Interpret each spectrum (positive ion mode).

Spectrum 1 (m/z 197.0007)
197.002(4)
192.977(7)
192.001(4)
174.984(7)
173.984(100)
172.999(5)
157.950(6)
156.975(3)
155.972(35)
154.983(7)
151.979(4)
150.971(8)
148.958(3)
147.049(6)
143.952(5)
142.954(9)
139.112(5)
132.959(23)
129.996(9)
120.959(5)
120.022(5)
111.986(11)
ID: Reads as inorganic or metal-containing ion. tR 3.5 min.

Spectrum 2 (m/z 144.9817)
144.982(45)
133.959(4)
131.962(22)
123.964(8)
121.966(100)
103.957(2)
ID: Reads as inorganic or metal-containing ion. tR 3.5 min.

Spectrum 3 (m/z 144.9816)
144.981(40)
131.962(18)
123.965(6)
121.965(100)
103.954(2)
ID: Reads as inorganic or metal-containing ion. tR 3.5 min.

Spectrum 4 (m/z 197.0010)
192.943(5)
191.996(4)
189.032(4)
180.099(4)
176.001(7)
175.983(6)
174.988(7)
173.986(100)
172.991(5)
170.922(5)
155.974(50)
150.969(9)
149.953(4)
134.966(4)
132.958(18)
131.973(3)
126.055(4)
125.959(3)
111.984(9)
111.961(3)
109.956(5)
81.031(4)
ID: Reads as inorganic or metal-containing ion. tR 3.5 min.

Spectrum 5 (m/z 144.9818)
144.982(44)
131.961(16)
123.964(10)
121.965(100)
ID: Reads as inorganic or metal-containing ion. tR 3.5 min.

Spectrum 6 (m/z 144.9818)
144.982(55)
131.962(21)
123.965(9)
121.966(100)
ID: Reads as inorganic or metal-containing ion. tR 3.5 min.

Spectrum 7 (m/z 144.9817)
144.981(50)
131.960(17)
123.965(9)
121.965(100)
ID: Reads as inorganic or metal-containing ion. tR 3.4 min.

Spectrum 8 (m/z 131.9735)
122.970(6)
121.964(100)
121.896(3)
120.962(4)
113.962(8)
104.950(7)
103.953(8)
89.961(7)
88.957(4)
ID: Reads as inorganic or metal-containing ion. tR 3.4 min.

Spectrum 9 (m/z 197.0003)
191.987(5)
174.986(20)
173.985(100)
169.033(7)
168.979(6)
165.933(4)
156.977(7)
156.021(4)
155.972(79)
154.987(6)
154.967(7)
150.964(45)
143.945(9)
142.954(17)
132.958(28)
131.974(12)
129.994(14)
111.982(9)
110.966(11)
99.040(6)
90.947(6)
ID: Reads as inorganic or metal-containing ion. tR 3.5 min.

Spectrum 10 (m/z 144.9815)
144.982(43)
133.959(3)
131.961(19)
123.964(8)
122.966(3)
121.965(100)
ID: Reads as inorganic or metal-containing ion. tR 3.4 min.

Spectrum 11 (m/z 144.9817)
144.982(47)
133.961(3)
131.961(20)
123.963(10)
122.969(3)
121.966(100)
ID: Reads as inorganic or metal-containing ion. tR 3.4 min.

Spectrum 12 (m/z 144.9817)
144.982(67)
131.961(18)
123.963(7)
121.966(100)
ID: Reads as inorganic or metal-containing ion. tR 3.5 min.

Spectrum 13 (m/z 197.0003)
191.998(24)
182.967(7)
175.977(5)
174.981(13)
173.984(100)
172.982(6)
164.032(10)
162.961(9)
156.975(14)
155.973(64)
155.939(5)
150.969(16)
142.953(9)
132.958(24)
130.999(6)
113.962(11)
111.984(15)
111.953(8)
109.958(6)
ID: Reads as inorganic or metal-containing ion. tR 3.6 min.

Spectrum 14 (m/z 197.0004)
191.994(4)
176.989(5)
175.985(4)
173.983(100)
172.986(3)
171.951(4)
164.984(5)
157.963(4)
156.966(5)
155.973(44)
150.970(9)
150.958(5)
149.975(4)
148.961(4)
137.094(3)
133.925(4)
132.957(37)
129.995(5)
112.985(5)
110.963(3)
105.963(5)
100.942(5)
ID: Reads as inorganic or metal-containing ion. tR 3.6 min.

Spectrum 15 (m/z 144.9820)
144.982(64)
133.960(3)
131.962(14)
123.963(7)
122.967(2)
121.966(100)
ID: Reads as inorganic or metal-containing ion. tR 3.4 min.

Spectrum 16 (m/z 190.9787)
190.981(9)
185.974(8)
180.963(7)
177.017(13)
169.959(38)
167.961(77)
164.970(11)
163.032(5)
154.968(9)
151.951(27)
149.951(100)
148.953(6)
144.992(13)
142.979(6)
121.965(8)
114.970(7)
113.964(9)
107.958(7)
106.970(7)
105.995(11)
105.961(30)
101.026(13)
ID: Reads as inorganic or metal-containing ion. tR 3.5 min.

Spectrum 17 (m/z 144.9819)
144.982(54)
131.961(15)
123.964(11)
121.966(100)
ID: Reads as inorganic or metal-containing ion. tR 3.4 min.

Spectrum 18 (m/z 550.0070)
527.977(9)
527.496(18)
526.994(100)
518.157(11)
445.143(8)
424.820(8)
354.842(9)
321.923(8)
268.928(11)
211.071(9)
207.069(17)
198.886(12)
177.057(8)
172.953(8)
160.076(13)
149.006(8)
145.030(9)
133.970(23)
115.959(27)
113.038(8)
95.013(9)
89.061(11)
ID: No confident formula. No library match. tR 3.6 min.

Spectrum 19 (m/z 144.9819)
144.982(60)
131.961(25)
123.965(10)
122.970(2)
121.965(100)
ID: Reads as inorganic or metal-containing ion. tR 3.5 min.

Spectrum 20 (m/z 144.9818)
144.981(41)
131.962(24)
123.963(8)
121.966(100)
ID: Reads as inorganic or metal-containing ion. tR 3.5 min.

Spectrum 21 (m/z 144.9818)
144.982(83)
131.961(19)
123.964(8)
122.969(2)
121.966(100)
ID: Reads as inorganic or metal-containing ion. tR 3.5 min.

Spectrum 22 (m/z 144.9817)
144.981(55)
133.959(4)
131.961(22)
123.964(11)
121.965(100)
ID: Reads as inorganic or metal-containing ion. tR 3.6 min.

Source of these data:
Source: Citrus sinensis
Mass spectrometer: maXis 4G
Run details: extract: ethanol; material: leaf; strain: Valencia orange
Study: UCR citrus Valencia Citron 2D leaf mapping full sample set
